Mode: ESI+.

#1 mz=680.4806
strong (>30%): 184.0730 [C5H15NO4P+] 495.2657 [C30H40O4P+] 551.3260 607.3907 [C38H56O4P+ (loss of C4H11N)] 663.4549 [C42H64O4P+ (loss of NH3)]
medium (5-30%): 104.1069 146.9812 197.2245 229.1548 303.9195 334.9333 406.9576 439.1964 455.2127 539.4389
Composition C42H67NO4P+; not identified further. (p = 0.91). RT = 197 s Collision energy 25.

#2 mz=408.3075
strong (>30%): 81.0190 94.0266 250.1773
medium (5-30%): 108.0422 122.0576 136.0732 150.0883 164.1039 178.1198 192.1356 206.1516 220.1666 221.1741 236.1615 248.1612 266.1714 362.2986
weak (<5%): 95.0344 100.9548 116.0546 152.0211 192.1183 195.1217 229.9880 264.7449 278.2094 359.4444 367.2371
Ranked ion formulas (unconfirmed): C22H43NNaO4+ (86% of fragment height). RT = 198 s Collision energy 25.

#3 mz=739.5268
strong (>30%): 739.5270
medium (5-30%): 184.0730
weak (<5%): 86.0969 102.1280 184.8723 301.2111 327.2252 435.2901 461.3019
Fragments with one fitting formula: 102.1280 C6H16N+, 86.0969 C5H12N+. RT = 200 s Collision energy 25.

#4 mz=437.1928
strong (>30%): 437.1926 [precursor]
weak (<5%): 162.9114 169.0254 [C9H6NaO2+] 303.1212 [C15H20NaO5+]
Ion formula probably C24H30NaO6+. This scan alone may not settle the call. (p = 0.82). RT = 200 s Collision energy 25.
Ranked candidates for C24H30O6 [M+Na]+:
CCc1ccc(C2OC3COC(c4ccc(CC)cc4)OC3C(C(O)CO)O2)cc1, p=9%
Dimethyldibenzylidene sorbitol, Cc1ccc(C2OC3COC(c4ccc(C)c(C)c4)OC3C(C(O)CO)O2)cc1C, p=5%
not listed, p=86%

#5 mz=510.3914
strong (>30%): 104.1072 [C5H14NO+] 510.3917 [precursor]
medium (5-30%): 184.0730 [C5H15NO4P+] 449.2395
weak (<5%): 86.0968 [C5H12N+] 124.9996 167.9792
Likely the lipid LPC O-18:0 (C26H56NO6P, [M+H]+). (p = 0.76). RT = 202 s Collision energy 25.

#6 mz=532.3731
strong (>30%): 104.1072 [C5H14NO+] 475.2200
medium (5-30%): 86.0967 [C5H12N+] 475.3031
weak (<5%): 105.1104 184.0724 474.3008 475.1488 491.2395
Likely the lipid LPC O-18:0 (C26H56NO6P, [M+Na]+). This scan alone may not settle the call. (p = 0.78). RT = 203 s Collision energy 25.

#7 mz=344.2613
strong (>30%): 344.2610 [precursor]
medium (5-30%): 81.0701 [C6H9+] 83.0858 [C6H11+] 95.0856 [C7H11+] 109.1011 [C8H13+] 133.0856 240.2680 [C16H34N+] 298.2552 327.2360 [C19H35O2S+ (loss of NH3)]
weak (<5%): 76.0218 [C2H6NS+] 87.0265 [C4H7S+] 89.0599 97.1016 [C7H13+] 99.9126 101.0420 [C5H9S+] 123.1162 [C9H15+] 177.1124 203.9038 255.2142 [C16H31S+ (loss of C3H7NO2)] 281.2295 [C18H33S+ (loss of CH5NO2)] 327.1961
Ion C19H38NO2S+, likely [M+H]+ of C19H37NO2S; structure open. (p = 0.90). RT = 204 s Collision energy 25.
Ranked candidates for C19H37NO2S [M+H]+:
CCCCCCCCCCCCCCCC1NC(C(=O)O)CS1 (in silico), p=22%
not listed, p=78%

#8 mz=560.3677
strong (>30%): 104.1072 [C5H14NO+] 501.2944 [C24H47NaO7P+ (loss of C3H9N)] 560.3680 [precursor]
medium (5-30%): 86.0967 [C5H12N+] 146.9816 [C2H5NaO4P+] 355.3203 [C22H43O3+]
weak (<5%): 457.2688
Ion C27H56NNaO7P+, likely [M+Na]+ of C27H56NO7P; structure open. (p = 0.97). RT = 205 s Collision energy 25.

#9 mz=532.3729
strong (>30%): 104.1072 [C5H14NO+] 473.3023 [C23H47NaO6P+ (loss of C3H9N)]
medium (5-30%): 86.0968 [C5H12N+] 146.9816 [C2H5NaO4P+] 532.3720 [precursor]
weak (<5%): 119.0858 250.1789 301.2343 429.2760 464.2504
Likely the lipid LPC O-18:0 (C26H56NO6P, [M+Na]+). (p = 0.84). RT = 207 s Collision energy 25.

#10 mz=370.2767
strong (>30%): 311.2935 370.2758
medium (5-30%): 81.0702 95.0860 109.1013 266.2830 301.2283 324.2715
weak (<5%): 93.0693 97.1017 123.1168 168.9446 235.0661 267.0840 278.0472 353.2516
Neutral losses: NH3 to 353.2516, CH2O2 to 324.2715. Fragments with one fitting formula: 123.1168 C9H15+, 109.1013 C8H13+, 97.1017 C7H13+, 95.0860 C7H11+, 93.0693 C7H9+, 81.0702 C6H9+. RT = 207 s Collision energy 25.

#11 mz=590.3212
strong (>30%): 146.9814 [C2H5NaO4P+] 407.2548 531.2470 [C27H41NaO7P+ (loss of C3H9N)]
medium (5-30%): 86.0968 [C5H12N+] 104.1071 [C5H14NO+] 385.2729 590.3190 [precursor]
weak (<5%): 79.0546 81.0702 91.0544 93.0699 95.0854 105.0695 107.0852 117.0699 119.0851 121.1008 148.1130 229.8144 531.3158
Likely the lipid LPC 22:6 (C30H50NO7P, [M+Na]+). (p = 0.72). RT = 208 s Collision energy 25.

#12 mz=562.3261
strong (>30%): 104.1072 [C5H14NO+] 503.2483
medium (5-30%): 86.0969 [C5H12N+] 219.1736 284.2942 [C18H38NO+] 387.3024 562.3270 [precursor]
weak (<5%): 88.1125 103.0264 105.1105 149.0745 162.9559 184.0730 238.0044 284.3267 301.2196 310.2770 388.3075 499.3567 500.3654 502.2987 535.2337
Tentatively the lipid LPC 18:0 (C26H54NO7P, [M+K]+). (p = 0.54). RT = 209 s Collision energy 25.

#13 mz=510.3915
strong (>30%): 104.1072 [C5H14NO+] 510.3951 [precursor]
medium (5-30%): 86.0967 [C5H12N+] 184.0731 [C5H15NO4P+]
weak (<5%): 89.0599 124.9999 167.9802 191.1837 207.9117 301.2267 449.2390 492.3441
Likely the lipid LPC O-18:0 (C26H56NO6P, [M+H]+). (p = 0.75). RT = 209 s Collision energy 25.

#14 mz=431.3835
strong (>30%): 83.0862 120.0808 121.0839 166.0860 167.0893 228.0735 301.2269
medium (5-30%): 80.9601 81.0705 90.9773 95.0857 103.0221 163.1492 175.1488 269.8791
Fragments with one fitting formula: 163.1492 C12H19+, 120.0808 C8H10N+, 95.0857 C7H11+, 83.0862 C6H11+, 81.0705 C6H9+. Possible markers: 120.0808 (phenylalanine immonium). RT = 210 s Collision energy 25.

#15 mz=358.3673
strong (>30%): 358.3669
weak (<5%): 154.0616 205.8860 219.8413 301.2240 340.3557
Ion formula probably C22H48NO2+. RT = 211 s Collision energy 25.

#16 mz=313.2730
strong (>30%): 313.2727 [precursor]
medium (5-30%): 81.0702 [C6H9+] 83.0859 [C6H11+] 85.1015 [C6H13+] 95.0858 [C7H11+] 109.1012 [C8H13+] 197.2469 271.2277 [C16H31O3+ (loss of C3H6)] 301.2348
weak (<5%): 217.1947 [C16H25+ (loss of C3H12O3)] 295.2253 301.1984
Ion formula probably C19H37O3+. May be an in-source fragment. (p = 0.83). RT = 213 s Collision energy 25.

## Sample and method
Organism or sample type: Mus musculus
MS platform: Thermo Q Exactive Plus Orbitrap
Study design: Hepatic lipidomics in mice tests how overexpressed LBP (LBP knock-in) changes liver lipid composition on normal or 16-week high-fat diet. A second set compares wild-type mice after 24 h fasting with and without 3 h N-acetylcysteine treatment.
This injection: material: liver; time: 3 h NAC; method: positive mode, reversed phase C18; treatment: 24 h fasting then N-acetylcysteine; genotype: wild type
Project: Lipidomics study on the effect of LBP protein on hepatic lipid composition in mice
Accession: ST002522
